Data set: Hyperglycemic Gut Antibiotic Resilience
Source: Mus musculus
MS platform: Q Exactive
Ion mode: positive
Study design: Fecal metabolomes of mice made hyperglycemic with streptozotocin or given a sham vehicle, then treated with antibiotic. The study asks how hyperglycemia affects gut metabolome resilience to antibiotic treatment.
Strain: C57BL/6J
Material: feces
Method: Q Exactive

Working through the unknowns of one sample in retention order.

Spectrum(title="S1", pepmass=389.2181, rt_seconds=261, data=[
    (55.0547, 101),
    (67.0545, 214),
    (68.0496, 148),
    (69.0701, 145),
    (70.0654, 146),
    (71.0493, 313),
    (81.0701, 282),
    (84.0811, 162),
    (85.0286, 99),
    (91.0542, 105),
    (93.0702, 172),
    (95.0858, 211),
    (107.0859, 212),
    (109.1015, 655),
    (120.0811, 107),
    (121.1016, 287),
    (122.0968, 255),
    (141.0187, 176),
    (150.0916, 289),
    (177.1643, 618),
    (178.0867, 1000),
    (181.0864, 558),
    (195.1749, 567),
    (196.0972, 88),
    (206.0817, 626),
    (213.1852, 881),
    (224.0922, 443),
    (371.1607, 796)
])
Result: Precursor loses C6H8O6 to 213.1852. Small ions: 150.0916 C9H12NO+, 121.1016 C9H13+, 109.1015 C8H13+, 81.0701 C6H9+, 71.0493 C4H7O+.

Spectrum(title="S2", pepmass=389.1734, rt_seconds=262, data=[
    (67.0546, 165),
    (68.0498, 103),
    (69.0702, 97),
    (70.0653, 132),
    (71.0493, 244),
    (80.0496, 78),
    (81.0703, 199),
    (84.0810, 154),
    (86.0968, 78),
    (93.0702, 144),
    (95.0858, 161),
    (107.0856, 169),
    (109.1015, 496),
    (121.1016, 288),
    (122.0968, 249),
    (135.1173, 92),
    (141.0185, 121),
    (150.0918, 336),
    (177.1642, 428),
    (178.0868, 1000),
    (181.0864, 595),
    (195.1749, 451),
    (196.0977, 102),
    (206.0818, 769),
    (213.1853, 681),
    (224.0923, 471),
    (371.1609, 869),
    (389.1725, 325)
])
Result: Best ion formula, uncertain: C20H25N2O6+. A better scan would help confirm this. Estimated probability 0.88.

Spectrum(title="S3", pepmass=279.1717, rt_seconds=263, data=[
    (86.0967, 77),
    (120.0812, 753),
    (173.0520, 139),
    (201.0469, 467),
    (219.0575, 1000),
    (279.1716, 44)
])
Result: Fragments: 120.0812 C8H10N+, 86.0967 C5H12N+. Best ion formula, uncertain: C15H23N2O3+.

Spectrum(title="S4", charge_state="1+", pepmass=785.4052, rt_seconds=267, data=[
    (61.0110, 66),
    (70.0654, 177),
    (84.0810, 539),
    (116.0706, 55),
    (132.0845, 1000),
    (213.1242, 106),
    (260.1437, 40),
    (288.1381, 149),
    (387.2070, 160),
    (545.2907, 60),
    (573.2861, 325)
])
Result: Assigned ions: 132.0845 C6H14NS+, 84.0810 C5H10N+, 70.0654 C4H8N+. Likely formula C38H56N8O8S ([M+H]+, ion C38H57N8O8S+). Estimated probability 0.79.
Ranked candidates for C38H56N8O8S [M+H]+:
- CSCCC(C(=O)NC(CCC(N)=O)C(=O)NC(C(=O)NC(Cc1c[nH]c2ccccc12)C(=O)N1CCCC1C(=O)N1CCCC1C(=O)O)C(C)C)N(C)C (in silico) (0.10)
- something else (0.90)

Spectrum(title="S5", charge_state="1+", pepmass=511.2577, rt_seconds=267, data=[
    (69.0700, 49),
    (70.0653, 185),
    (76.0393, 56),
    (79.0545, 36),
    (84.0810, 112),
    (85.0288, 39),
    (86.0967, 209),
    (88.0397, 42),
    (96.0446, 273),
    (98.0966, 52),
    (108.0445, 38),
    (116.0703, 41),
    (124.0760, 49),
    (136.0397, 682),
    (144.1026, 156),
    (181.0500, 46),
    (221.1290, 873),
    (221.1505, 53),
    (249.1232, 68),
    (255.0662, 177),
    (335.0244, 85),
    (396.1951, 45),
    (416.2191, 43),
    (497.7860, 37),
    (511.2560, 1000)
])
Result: Small ions: 144.1026 C7H14NO2+, 96.0446 C5H6NO+, 86.0967 C5H12N+, 84.0810 C5H10N+, 70.0653 C4H8N+. Often a marker: 86.0967 (leucine or isoleucine immonium), 70.0653 (proline immonium); isomers are possible.

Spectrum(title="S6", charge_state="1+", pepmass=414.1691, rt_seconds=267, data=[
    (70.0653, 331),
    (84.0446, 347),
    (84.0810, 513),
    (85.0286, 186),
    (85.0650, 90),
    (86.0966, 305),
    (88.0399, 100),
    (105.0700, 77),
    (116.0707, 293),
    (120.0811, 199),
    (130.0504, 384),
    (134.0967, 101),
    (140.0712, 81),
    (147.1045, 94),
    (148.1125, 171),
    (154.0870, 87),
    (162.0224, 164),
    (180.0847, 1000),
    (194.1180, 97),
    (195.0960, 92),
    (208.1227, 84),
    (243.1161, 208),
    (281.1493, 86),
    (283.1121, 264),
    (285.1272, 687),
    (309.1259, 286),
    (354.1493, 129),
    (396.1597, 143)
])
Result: Small ions: 130.0504 C5H8NO3+, 86.0966 C5H12N+, 84.0810 C5H10N+, 84.0446 C4H6NO+, 70.0653 C4H8N+. Often a marker: 86.0966 (leucine or isoleucine immonium), 84.0810 (lysine or pipecolate immonium), 84.0446 (glutamate or glutamine fragment); isomers are possible. Formula candidates: C18H28N3O6S+ (score 0.14, explains 100%).

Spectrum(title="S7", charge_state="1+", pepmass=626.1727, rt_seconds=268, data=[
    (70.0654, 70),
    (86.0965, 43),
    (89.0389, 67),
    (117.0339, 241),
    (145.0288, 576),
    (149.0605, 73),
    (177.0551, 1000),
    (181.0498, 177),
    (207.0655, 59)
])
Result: Peaks explained: 177.0551 C10H9O3+, 145.0288 C9H5O2+. Likely formula C27H28O16 ([M+NH4]+, ion C27H32NO16+). Estimated probability 0.74.

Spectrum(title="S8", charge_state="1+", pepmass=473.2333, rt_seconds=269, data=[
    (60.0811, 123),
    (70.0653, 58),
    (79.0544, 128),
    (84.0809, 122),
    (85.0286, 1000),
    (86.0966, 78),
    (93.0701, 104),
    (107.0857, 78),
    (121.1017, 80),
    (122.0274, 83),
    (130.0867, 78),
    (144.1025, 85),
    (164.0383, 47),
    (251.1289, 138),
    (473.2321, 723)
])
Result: Assigned ions: 251.1289 C14H19O4+, 85.0286 C4H5O2+, 79.0544 C6H7+. Best ion formula, uncertain: C22H37N2O7S+. Estimated probability 0.78.
Ranked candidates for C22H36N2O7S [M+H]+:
- CCC=CCC=CC(CC(=O)OC(CC(=O)[O-])C[N+](C)(C)C)SCC(NC(C)=O)C(=O)O (in silico) (0.13)
- something else (0.87)

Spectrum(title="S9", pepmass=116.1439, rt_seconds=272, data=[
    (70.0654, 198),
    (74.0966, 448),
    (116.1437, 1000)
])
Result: Precursor loses C3H6 to 74.0966. Likely formula C7H17N ([M+H]+, ion C7H18N+). Class: Organonitrogen compounds. Estimated probability 0.88.

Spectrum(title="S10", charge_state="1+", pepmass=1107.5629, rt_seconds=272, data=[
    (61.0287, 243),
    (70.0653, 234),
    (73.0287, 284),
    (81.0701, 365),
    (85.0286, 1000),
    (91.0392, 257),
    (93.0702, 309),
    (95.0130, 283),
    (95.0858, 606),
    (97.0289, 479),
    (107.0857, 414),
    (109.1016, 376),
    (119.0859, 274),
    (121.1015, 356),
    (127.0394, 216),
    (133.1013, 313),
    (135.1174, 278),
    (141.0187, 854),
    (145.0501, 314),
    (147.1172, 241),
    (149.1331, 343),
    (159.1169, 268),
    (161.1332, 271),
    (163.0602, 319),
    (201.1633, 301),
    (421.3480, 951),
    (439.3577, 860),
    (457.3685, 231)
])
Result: Small ions: 141.0187 C6H5O4+, 107.0857 C8H11+, 97.0289 C5H5O2+, 95.0858 C7H11+, 85.0286 C4H5O2+.

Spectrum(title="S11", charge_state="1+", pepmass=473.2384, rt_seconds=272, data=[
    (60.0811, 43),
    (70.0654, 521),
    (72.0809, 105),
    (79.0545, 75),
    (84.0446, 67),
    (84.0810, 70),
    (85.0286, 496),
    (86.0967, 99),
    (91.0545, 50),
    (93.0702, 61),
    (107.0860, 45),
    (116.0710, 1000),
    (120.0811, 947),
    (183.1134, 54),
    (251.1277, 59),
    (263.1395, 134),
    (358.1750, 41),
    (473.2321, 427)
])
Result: Small ions: 120.0811 C8H10N+, 116.0710 C5H10NO2+, 85.0286 C4H5O2+, 72.0809 C4H10N+, 70.0654 C4H8N+. Often a marker: 120.0811 (phenylalanine immonium), 85.0286 (the acylcarnitine marker), 70.0654 (proline immonium); isomers are possible.

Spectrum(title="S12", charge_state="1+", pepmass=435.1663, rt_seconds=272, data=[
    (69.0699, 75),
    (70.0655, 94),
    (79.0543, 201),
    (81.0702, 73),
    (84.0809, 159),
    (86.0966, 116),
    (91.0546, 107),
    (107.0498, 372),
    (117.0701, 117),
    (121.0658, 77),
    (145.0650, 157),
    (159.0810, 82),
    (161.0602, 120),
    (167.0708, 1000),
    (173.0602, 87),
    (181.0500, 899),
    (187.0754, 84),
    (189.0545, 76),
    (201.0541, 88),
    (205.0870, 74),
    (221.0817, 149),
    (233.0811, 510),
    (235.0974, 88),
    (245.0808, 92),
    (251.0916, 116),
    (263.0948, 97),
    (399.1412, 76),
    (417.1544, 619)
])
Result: Precursor loses H2O to 417.1544. Small ions: 117.0701 C9H9+, 107.0498 C7H7O+, 86.0966 C5H12N+, 84.0809 C5H10N+, 79.0543 C6H7+. Often a marker: 84.0809 (lysine or pipecolate immonium); isomers are possible.

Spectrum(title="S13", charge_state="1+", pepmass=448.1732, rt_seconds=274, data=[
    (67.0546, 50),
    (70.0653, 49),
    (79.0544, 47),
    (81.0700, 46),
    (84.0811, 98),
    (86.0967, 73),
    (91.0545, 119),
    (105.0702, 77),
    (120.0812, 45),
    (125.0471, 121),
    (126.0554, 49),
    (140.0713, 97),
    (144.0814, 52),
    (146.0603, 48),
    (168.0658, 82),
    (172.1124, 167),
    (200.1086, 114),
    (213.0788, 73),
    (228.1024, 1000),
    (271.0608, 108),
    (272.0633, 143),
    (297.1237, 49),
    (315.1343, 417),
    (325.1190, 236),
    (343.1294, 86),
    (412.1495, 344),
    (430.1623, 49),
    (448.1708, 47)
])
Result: Small ions: 172.1124 C12H14N+, 168.0658 C8H10NO3+, 140.0713 C7H10NO2+, 91.0545 C7H7+, 84.0811 C5H10N+.

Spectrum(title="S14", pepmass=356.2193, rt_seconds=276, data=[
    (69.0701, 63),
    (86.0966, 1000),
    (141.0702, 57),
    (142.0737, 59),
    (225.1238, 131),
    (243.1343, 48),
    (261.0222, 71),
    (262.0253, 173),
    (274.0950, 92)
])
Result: Small ions: 141.0702 C11H9+, 86.0966 C5H12N+, 69.0701 C5H9+. Often a marker: 86.0966 (leucine or isoleucine immonium); isomers are possible. Formula candidates: C17H30N3O5+ (score 0.13, explains 64%).

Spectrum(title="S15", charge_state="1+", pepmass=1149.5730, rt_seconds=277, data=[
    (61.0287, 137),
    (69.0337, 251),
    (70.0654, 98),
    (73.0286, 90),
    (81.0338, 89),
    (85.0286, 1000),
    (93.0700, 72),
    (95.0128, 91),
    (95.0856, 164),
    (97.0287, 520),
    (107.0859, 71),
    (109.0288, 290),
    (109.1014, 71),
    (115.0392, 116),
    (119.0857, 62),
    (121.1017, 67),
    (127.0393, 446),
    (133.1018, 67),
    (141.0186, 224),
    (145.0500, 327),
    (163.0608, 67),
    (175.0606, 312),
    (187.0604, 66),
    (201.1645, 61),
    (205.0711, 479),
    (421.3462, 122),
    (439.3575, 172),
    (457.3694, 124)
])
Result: Peaks explained: 205.0711 C8H13O6+, 97.0287 C5H5O2+, 85.0286 C4H5O2+. [M+H]+ of C55H88O25; a weak lead is CC(=O)OC1CC(C)(C)CC2C3=CCC4C5(C)CCC(OC6OC(C(=O)O)C(O)C(OC7OCC(O)C(O)C7OC7OC(CO)C(O)C(O)C7O)C6OC6OC(CO)C(O)C(O)C6O)C(C)(C)C5CCC4(C)C3(C)CC(O)C12CO or something close to it. Estimated probability 0.51.

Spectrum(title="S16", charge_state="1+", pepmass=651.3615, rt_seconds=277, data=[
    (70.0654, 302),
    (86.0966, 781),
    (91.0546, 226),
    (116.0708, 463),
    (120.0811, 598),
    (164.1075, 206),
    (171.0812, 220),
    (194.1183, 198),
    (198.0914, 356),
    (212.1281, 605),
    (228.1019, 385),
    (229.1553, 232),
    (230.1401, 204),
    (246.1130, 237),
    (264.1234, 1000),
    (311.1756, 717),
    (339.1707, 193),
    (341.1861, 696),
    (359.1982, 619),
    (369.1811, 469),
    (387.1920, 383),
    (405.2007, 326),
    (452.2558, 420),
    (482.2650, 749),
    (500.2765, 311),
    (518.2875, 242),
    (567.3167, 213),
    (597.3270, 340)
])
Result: Fragments: 264.1234 C14H18NO4+, 86.0966 C5H12N+. Best ion formula, uncertain: C32H51N4O10+. Estimated probability 0.64.

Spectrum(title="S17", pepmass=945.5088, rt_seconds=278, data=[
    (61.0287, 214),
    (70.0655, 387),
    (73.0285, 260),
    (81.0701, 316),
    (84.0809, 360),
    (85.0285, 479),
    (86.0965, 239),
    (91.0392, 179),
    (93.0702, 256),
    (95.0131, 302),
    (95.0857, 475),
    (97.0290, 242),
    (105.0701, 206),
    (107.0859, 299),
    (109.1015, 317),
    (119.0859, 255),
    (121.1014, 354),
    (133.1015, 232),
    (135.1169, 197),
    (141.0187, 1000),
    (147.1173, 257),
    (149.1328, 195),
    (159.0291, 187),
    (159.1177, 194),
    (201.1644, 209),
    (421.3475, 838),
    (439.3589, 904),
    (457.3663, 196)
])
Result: Small ions: 141.0187 C6H5O4+, 95.0857 C7H11+, 85.0285 C4H5O2+, 84.0809 C5H10N+, 70.0655 C4H8N+. Often a marker: 84.0809 (lysine or pipecolate immonium), 70.0655 (proline immonium); isomers are possible.

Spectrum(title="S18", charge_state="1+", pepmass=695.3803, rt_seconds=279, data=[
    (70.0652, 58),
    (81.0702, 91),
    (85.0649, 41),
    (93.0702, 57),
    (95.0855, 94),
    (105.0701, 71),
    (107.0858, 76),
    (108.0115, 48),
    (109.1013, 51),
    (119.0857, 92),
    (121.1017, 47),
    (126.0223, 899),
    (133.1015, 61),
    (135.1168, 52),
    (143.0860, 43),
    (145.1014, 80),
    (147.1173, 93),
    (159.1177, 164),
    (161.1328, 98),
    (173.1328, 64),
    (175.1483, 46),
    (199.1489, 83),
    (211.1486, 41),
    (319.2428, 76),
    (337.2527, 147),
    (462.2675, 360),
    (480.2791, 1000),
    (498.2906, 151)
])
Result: Fragment formulas: 159.1177 C12H15+, 126.0223 C2H8NO3S+. Likely formula C32H55NO12S ([M+NH4]+, ion C32H59N2O12S+). Class: Steroids and steroid derivatives. Estimated probability 0.90.

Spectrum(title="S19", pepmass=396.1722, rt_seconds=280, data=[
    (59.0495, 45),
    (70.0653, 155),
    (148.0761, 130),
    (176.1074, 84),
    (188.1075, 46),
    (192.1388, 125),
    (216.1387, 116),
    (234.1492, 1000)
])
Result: Formula candidates: C25H22N3O2+ (score 0.73, explains 97%). The first would be C25H21N3O2 as [M+H]+. Under C25H22N3O2+: peaks explained: 188.1075 C12H14NO+, 176.1074 C11H14NO+, 148.0761 C9H10NO+, 70.0653 C4H8N+.
